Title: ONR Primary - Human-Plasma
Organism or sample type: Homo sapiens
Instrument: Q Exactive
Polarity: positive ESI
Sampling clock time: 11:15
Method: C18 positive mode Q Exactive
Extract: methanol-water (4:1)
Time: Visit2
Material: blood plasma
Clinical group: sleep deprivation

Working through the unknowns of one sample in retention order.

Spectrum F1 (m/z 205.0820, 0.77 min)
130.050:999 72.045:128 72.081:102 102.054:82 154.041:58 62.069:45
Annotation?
Likely formula C7H12N2O5 ([M+H]+, ion C7H13N2O5+). Confidence 0.89.
Chance of each structure for C7H12N2O5 [M+H]+: O=CN(CCNCC(=O)O)CC(=O)O (in silico) 16% | glycyl-glutamate, NCC(=O)NC(CCC(=O)O)C(=O)O 9% | something else 75%
Assigned peaks: 130.050 C5H8NO3+ loss of C2H5NO2 | 102.054 C4H8NO2+ | 72.081 C4H10N+ | 72.045 C3H6NO+

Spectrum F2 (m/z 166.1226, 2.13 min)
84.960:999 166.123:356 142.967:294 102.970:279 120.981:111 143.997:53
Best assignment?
Ion formula probably C10H16NO+. Much of the strong signal is not assigned to this ion.

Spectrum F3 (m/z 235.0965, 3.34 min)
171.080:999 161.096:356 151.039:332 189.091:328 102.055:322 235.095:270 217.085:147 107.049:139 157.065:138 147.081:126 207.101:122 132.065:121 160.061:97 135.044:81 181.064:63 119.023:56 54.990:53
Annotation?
Likely formula C13H14O4 ([M+H]+, ion C13H15O4+). Confidence 0.86.
Assigned peaks: 235.095 C13H15O4+ precursor | 217.085 C13H13O3+ loss of H2O | 207.101 C12H15O3+ loss of CO | 189.091 C12H13O2+ loss of CH2O2 | 181.064 C13H9O+ loss of 3 H2O | 171.080 C12H11O+ loss of CH2O2 + H2O | 161.096 C11H13O+ loss of C2H2O3 | 157.065 C11H9O+ loss of C2H6O3 | 151.039 C8H7O3+ loss of C5H8O | 147.081 C10H11O+ loss of C3H4O3 | 135.044 C8H7O2+ | 107.049 C7H7O+

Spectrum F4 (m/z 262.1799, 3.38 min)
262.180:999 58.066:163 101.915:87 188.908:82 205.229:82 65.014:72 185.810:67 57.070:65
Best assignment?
Ion formula probably C16H24NO2+.

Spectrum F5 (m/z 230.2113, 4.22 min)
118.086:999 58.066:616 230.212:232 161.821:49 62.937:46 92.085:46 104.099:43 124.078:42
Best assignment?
Likely formula C13H27NO2 ([M+H]+, ion C13H28NO2+). Confidence 0.89.
Assigned peaks: 230.212 C13H28NO2+ precursor | 118.086 C5H12NO2+ | 58.066 C3H8N+

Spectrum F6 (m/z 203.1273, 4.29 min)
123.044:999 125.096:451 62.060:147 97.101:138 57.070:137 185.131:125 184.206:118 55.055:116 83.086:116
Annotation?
Likely formula C10H18O4 ([M+H]+, ion C10H19O4+). Confidence 0.83.
Assigned peaks: 125.096 C8H13O+ loss of C2H6O3 | 123.044 C7H7O2+ loss of C3H12O2 | 97.101 C7H13+ | 83.086 C6H11+ | 57.070 C4H9+ | 55.055 C4H7+

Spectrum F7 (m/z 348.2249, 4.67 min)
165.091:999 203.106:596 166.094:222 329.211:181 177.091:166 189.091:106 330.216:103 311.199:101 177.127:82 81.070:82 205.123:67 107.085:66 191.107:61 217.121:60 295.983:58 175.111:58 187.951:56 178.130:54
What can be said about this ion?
Likely formula C21H30O4 ([M+H]+, ion C21H31O4+). The selected precursor is its M+1 isotope peak. Confidence 0.82.

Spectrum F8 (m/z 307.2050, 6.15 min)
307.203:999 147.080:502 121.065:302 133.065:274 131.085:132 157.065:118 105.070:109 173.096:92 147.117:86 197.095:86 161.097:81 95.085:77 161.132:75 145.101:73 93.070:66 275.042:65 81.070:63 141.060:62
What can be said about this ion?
Tentative formulas, best first: C22H27O+ (score 0.74, explains 76%). If C22H27O+: fragments: 197.095 C14H13O+, 173.096 C12H13O+, 161.132 C12H17+, 157.065 C11H9O+, 147.117 C11H15+, 147.080 C10H11O+, 145.101 C11H13+, 133.065 C9H9O+, 131.085 C10H11+, 121.065 C8H9O+, 105.070 C8H9+, 95.085 C7H11+, 93.070 C7H9+, 81.070 C6H9+. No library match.

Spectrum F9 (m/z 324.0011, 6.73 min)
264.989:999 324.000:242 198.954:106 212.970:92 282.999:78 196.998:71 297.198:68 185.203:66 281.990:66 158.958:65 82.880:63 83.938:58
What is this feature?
Tentative formulas, best first: C9H10NO10S+ (score 0.11, explains 59%). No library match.
